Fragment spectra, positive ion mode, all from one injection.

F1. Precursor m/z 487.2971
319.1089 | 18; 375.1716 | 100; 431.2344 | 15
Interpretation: [M+H]+ of C29H43O4P; best candidate, uncertain: CC(C)(C)c1cc2c(c(C(C)(C)C)c1)OP(=O)(O)Oc1c(cc(C(C)(C)C)cc1C(C)(C)C)C2. Class: Organic phosphoric acids and derivatives. RT = 6.3 min.
Ranked candidates for C29H43O4P [M+H]+: CC(C)(C)c1cc2c(c(C(C)(C)C)c1)OP(=O)(O)Oc1c(cc(C(C)(C)C)cc1C(C)(C)C)C2 (0.53) | CC(C)(C)c1ccc2c(C(C)(C)C)c1Cc1c(C(C)(C)C)ccc(c1C(C)(C)C)OP(=O)(O)O2 (0.04) | COP1(=O)Oc2c(cc(C(C)(C)C)cc2C(C)(C)C)-c2cc(C(C)(C)C)cc(C(C)(C)C)c2O1 (0.04) | CC(C)(C)c1cc2c(c(C(C)(C)C)c1)Cc1c(cc(C(C)(C)C)cc1C(C)(C)C)OP(=O)(O)O2 (0.04) | other (0.35)
Annotated peaks: 431.2344 C25H36O4P+ loss of C4H8 | 375.1716 C21H28O4P+ loss of C8H16 | 319.1089 C17H20O4P+ loss of C12H24

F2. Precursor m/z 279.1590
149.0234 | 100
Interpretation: [M+H]+ of C16H22O4; a weak lead is Dibutyl phthalate, CCCCOC(=O)c1ccccc1C(=O)OCCCC or something close to it. Class: Benzene and substituted derivatives. RT = 6.3 min.
Ranked candidates for C16H22O4 [M+H]+: Dibutyl phthalate, CCCCOC(=O)c1ccccc1C(=O)OCCCC (0.52) | Diisobutyl phthalate, CC(C)COC(=O)c1ccccc1C(=O)OCC(C)C (0.07) | MEHP, CCCCC(CC)COC(=O)c1ccccc1C(=O)O (0.05) | other (0.36)
Annotated peaks: 149.0234 C8H5O3+ loss of C8H18O

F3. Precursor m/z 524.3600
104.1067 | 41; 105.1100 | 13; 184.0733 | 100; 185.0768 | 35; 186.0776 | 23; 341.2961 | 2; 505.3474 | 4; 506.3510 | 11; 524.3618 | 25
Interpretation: Best ion formula, uncertain: C26H53NO7P+. The selected precursor is its M+2 isotope peak. RT = 7.7 min

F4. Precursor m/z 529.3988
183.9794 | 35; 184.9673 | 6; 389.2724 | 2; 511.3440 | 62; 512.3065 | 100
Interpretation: Best ion formula, uncertain: C32H53N2O4+. This scan alone may not settle the call. Much of the strong signal is not assigned to this ion. RT = 7.9 min

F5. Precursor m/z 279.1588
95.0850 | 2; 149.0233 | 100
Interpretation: [M+H]+ of C16H22O4; a weak lead is Dibutyl phthalate, CCCCOC(=O)c1ccccc1C(=O)OCCCC or something close to it. Class: Benzene and substituted derivatives. RT = 7.1 min.
Ranked candidates for C16H22O4 [M+H]+: Dibutyl phthalate, CCCCOC(=O)c1ccccc1C(=O)OCCCC (0.52) | Diisobutyl phthalate, CC(C)COC(=O)c1ccccc1C(=O)OCC(C)C (0.07) | MEHP, CCCCC(CC)COC(=O)c1ccccc1C(=O)O (0.05) | other (0.36)
Annotated peaks: 149.0233 C8H5O3+ loss of C8H18O

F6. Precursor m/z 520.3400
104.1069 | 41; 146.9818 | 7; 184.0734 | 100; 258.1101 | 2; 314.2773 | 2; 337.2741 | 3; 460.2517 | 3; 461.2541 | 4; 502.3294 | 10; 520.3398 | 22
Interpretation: C26H51NO7P+; most likely C26H50NO7P as [M+H]+. No structure assigned. Class: Glycerophospholipids. RT = 7.3 min.
Annotated peaks: 520.3398 C26H51NO7P+ precursor | 502.3294 C26H49NO6P+ loss of H2O | 184.0734 C5H15NO4P+ | 104.1069 C5H14NO+

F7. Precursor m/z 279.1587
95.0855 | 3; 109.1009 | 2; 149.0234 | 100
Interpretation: [M+H]+ of C16H22O4; a weak lead is Dibutyl phthalate, CCCCOC(=O)c1ccccc1C(=O)OCCCC or something close to it. Class: Benzene and substituted derivatives. RT = 6.5 min.
Ranked candidates for C16H22O4 [M+H]+: Dibutyl phthalate, CCCCOC(=O)c1ccccc1C(=O)OCCCC (0.52) | Diisobutyl phthalate, CC(C)COC(=O)c1ccccc1C(=O)OCC(C)C (0.07) | MEHP, CCCCC(CC)COC(=O)c1ccccc1C(=O)O (0.05) | other (0.36)
Annotated peaks: 149.0234 C8H5O3+ loss of C8H18O

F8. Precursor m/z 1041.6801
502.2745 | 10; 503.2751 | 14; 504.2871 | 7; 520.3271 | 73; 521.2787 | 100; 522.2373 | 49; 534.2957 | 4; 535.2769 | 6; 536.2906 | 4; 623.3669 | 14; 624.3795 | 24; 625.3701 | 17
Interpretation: Best ion formula, uncertain: C52H101N2O14P2+. The selected precursor is its M+2 isotope peak. RT = 6.9 min

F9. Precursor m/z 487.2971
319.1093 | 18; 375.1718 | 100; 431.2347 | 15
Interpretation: [M+H]+ of C29H43O4P; best candidate, uncertain: CC(C)(C)c1cc2c(c(C(C)(C)C)c1)OP(=O)(O)Oc1c(cc(C(C)(C)C)cc1C(C)(C)C)C2. Class: Organic phosphoric acids and derivatives. RT = 6.1 min.
Ranked candidates for C29H43O4P [M+H]+: CC(C)(C)c1cc2c(c(C(C)(C)C)c1)OP(=O)(O)Oc1c(cc(C(C)(C)C)cc1C(C)(C)C)C2 (0.54) | CC(C)(C)c1ccc2c(C(C)(C)C)c1Cc1c(C(C)(C)C)ccc(c1C(C)(C)C)OP(=O)(O)O2 (0.04) | COP1(=O)Oc2c(cc(C(C)(C)C)cc2C(C)(C)C)-c2cc(C(C)(C)C)cc(C(C)(C)C)c2O1 (0.04) | CC(C)(C)c1cc2c(c(C(C)(C)C)c1)Cc1c(cc(C(C)(C)C)cc1C(C)(C)C)OP(=O)(O)O2 (0.04) | other (0.34)
Annotated peaks: 431.2347 C25H36O4P+ loss of C4H8 | 375.1718 C21H28O4P+ loss of C8H16 | 319.1093 C17H20O4P+ loss of C12H24

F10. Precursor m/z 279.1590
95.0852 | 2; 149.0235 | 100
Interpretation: [M+H]+ of C16H22O4; a weak lead is Dibutyl phthalate, CCCCOC(=O)c1ccccc1C(=O)OCCCC or something close to it. Class: Benzene and substituted derivatives. RT = 6.2 min.
Ranked candidates for C16H22O4 [M+H]+: Dibutyl phthalate, CCCCOC(=O)c1ccccc1C(=O)OCCCC (0.52) | Diisobutyl phthalate, CC(C)COC(=O)c1ccccc1C(=O)OCC(C)C (0.07) | MEHP, CCCCC(CC)COC(=O)c1ccccc1C(=O)O (0.05) | other (0.36)
Annotated peaks: 149.0235 C8H5O3+ loss of C8H18O

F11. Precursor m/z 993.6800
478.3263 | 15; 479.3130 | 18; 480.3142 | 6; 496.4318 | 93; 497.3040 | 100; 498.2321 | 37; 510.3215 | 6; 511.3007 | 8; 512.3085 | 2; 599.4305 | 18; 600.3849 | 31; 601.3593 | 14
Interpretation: Best ion formula, uncertain: C48H101N2O14P2+. The selected precursor is its M+2 isotope peak. RT = 7.5 min

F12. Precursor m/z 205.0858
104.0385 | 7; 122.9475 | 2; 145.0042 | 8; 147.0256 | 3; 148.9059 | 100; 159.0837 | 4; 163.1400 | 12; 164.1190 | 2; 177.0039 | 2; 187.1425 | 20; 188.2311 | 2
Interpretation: Best ion formula, uncertain: C12H13O3+. This scan alone may not settle the call. Much of the strong signal is not assigned to this ion. RT = 7.2 min

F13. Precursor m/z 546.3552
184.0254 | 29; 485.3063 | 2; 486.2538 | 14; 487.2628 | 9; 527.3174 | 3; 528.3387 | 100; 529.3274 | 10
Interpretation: The ion is C28H53NO7P+. This scan alone may not settle the call. RT = 7.4 min

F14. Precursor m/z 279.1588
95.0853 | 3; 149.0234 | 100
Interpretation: [M+H]+ of C16H22O4; a weak lead is Dibutyl phthalate, CCCCOC(=O)c1ccccc1C(=O)OCCCC or something close to it. Class: Benzene and substituted derivatives. RT = 7.3 min.
Ranked candidates for C16H22O4 [M+H]+: Dibutyl phthalate, CCCCOC(=O)c1ccccc1C(=O)OCCCC (0.52) | Diisobutyl phthalate, CC(C)COC(=O)c1ccccc1C(=O)OCC(C)C (0.07) | MEHP, CCCCC(CC)COC(=O)c1ccccc1C(=O)O (0.05) | other (0.36)
Annotated peaks: 149.0234 C8H5O3+ loss of C8H18O

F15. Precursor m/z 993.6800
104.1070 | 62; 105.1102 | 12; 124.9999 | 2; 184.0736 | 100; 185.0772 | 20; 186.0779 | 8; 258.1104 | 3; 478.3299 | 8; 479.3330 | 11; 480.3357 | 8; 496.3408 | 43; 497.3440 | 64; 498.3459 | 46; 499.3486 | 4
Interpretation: Best ion formula, uncertain: C48H101N2O14P2+. The selected precursor is its M+2 isotope peak. RT = 7.5 min

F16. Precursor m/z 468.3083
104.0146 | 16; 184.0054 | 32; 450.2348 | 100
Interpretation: The ion is C22H47NO7P+. This scan alone may not settle the call. Much of the strong signal is not assigned to this ion. RT = 6.3 min

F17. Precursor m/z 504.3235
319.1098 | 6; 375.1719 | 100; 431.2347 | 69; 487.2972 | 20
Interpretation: Best ion formula, uncertain: C29H47NO4P+. RT = 6.3 min.
Ranked candidates for C29H43O4P [M+NH4]+: CC(C)(C)c1cc2c(c(C(C)(C)C)c1)OP(=O)(O)Oc1c(cc(C(C)(C)C)cc1C(C)(C)C)C2 (0.47) | other (0.53)
Annotated peaks: 487.2972 C29H44O4P+ loss of NH3 | 431.2347 C25H36O4P+ loss of C4H11N | 375.1719 C21H28O4P+ loss of C8H19N | 319.1098 C17H20O4P+ loss of C12H27N

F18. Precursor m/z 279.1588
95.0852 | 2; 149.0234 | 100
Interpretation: [M+H]+ of C16H22O4; a weak lead is Dibutyl phthalate, CCCCOC(=O)c1ccccc1C(=O)OCCCC or something close to it. Class: Benzene and substituted derivatives. RT = 6.7 min.
Ranked candidates for C16H22O4 [M+H]+: Dibutyl phthalate, CCCCOC(=O)c1ccccc1C(=O)OCCCC (0.52) | Diisobutyl phthalate, CC(C)COC(=O)c1ccccc1C(=O)OCC(C)C (0.07) | MEHP, CCCCC(CC)COC(=O)c1ccccc1C(=O)O (0.05) | other (0.36)
Annotated peaks: 149.0234 C8H5O3+ loss of C8H18O

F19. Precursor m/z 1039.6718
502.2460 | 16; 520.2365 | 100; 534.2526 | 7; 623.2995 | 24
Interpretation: Best ion formula, uncertain: C52H101N2O14P2+. This scan alone may not settle the call. Much of the strong signal is not assigned to this ion. RT = 6.8 min

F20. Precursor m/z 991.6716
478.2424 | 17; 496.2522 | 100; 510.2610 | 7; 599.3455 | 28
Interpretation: The ion is C48H101N2O14P2+. This scan alone may not settle the call. RT = 7.5 min

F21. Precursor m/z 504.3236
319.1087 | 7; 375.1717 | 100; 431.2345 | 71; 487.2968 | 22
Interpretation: Best ion formula, uncertain: C29H47NO4P+. RT = 6.1 min.
Ranked candidates for C29H43O4P [M+NH4]+: CC(C)(C)c1cc2c(c(C(C)(C)C)c1)OP(=O)(O)Oc1c(cc(C(C)(C)C)cc1C(C)(C)C)C2 (0.47) | other (0.53)
Annotated peaks: 487.2968 C29H44O4P+ loss of NH3 | 431.2345 C25H36O4P+ loss of C4H11N | 375.1717 C21H28O4P+ loss of C8H19N | 319.1087 C17H20O4P+ loss of C12H27N

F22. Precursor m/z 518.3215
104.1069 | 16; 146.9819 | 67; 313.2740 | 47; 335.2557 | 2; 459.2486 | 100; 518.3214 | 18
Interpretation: Tentatively the lipid LPC 16:0 (C24H50NO7P, [M+Na]+). RT = 7.4 min.
Annotated peaks: 518.3214 C24H50NNaO7P+ precursor | 459.2486 C21H41NaO7P+ loss of C3H9N | 313.2740 C19H37O3+ | 146.9819 C2H5NaO4P+ | 104.1069 C5H14NO+

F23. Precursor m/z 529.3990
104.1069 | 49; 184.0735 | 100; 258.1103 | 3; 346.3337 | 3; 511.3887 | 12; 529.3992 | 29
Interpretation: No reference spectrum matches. Formula candidates: C32H53N2O4+ (score 0.83, explains 89%); C25H58N2O7P+ (score 0.15, explains 100%). Top candidate: [M+H]+ of C32H52N2O4. Assuming C32H53N2O4+: fragment formulas: 511.3887 C32H51N2O3+, 104.1069 C5H14NO+. Mass differences fit H2O to 511.3887. RT = 7.9 min

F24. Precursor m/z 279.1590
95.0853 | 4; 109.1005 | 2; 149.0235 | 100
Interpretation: [M+H]+ of C16H22O4; a weak lead is Dibutyl phthalate, CCCCOC(=O)c1ccccc1C(=O)OCCCC or something close to it. Class: Benzene and substituted derivatives. RT = 6.0 min.
Ranked candidates for C16H22O4 [M+H]+: Dibutyl phthalate, CCCCOC(=O)c1ccccc1C(=O)OCCCC (0.52) | Diisobutyl phthalate, CC(C)COC(=O)c1ccccc1C(=O)OCC(C)C (0.07) | MEHP, CCCCC(CC)COC(=O)c1ccccc1C(=O)O (0.05) | other (0.36)
Annotated peaks: 149.0235 C8H5O3+ loss of C8H18O

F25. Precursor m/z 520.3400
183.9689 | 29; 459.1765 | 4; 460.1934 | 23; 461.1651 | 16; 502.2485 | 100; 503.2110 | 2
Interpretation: The ion is C26H51NO7P+. This scan alone may not settle the call. Much of the strong signal is not assigned to this ion. RT = 7.3 min

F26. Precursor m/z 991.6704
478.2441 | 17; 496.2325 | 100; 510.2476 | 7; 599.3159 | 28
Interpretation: The ion is C48H101N2O14P2+. This scan alone may not settle the call. RT = 7.6 min

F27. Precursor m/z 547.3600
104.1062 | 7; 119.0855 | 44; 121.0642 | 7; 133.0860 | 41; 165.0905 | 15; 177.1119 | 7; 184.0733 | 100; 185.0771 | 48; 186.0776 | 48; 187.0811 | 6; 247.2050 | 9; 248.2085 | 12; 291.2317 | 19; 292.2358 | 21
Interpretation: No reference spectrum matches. No confident formula. Low-mass fragments fit 133.0860 C6H13O3+, 119.0855 C9H11+. RT = 6.4 min

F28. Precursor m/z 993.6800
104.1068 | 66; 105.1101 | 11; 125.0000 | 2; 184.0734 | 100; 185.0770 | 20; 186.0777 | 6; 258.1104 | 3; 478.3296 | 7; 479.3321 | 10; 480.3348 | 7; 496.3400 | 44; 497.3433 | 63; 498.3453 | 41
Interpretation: Best ion formula, uncertain: C48H101N2O14P2+. The selected precursor is its M+2 isotope peak. RT = 7.7 min

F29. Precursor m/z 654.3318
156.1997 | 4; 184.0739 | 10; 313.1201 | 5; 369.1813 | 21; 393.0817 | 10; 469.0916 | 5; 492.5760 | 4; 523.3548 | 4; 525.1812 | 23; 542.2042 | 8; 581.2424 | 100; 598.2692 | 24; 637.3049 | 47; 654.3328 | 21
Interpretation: Best ion formula, uncertain: C33H54NO8P2+. RT = 7.8 min.
Annotated peaks: 654.3328 C33H54NO8P2+ precursor | 637.3049 C33H51O8P2+ loss of NH3 | 598.2692 C29H46NO8P2+ loss of C4H8 | 581.2424 C29H43O8P2+ loss of C4H11N | 525.1812 C25H35O8P2+ loss of C8H19N | 523.3548 C30H52O5P+ loss of C3H2NO3P | 369.1813 C19H30O5P+ | 313.1201 C15H22O5P+ | 184.0739 C5H15NO4P+

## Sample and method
Instrument: LTQ Velos ETD
Run type: pooled QC
Method: LC-MS/MS lipidomics, positive mode
Title: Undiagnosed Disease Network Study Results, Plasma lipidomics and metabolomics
